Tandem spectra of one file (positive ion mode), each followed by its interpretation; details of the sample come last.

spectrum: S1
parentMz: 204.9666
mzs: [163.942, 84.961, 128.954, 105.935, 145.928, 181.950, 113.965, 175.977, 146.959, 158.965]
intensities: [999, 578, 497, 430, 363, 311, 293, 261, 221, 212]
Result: Reads as inorganic or metal-containing ion. RT 15.0 min.

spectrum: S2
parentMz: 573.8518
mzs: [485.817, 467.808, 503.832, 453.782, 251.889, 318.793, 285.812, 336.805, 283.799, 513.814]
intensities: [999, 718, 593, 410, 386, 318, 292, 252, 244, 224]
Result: Reads as inorganic or metal-containing ion. RT 15.0 min.

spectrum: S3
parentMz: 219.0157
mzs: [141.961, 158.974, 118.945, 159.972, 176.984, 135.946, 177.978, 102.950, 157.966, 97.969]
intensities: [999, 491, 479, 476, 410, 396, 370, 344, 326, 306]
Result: Reads as inorganic or metal-containing ion. RT 15.0 min.

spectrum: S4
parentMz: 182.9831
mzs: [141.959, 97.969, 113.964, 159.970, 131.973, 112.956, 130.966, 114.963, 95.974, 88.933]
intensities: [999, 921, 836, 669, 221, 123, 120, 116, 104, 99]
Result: Reads as inorganic or metal-containing ion. RT 15.0 min.

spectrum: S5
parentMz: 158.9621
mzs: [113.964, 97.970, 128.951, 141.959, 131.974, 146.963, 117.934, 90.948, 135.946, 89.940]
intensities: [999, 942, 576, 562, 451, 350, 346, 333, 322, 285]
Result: Reads as inorganic or metal-containing ion. RT 15.0 min.

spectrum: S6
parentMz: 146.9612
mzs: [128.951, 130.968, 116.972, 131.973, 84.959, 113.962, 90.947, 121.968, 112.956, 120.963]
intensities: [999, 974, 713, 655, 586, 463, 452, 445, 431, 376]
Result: Reads as inorganic or metal-containing ion. RT 15.0 min.

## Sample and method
Organism or sample type: Homo sapiens
Acquired on: maXis 4G
Preparation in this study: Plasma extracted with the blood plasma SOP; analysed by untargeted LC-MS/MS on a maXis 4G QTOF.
Material: blood plasma
Clinical group: healthy
Study: Nobel twin study blood plasma
MassIVE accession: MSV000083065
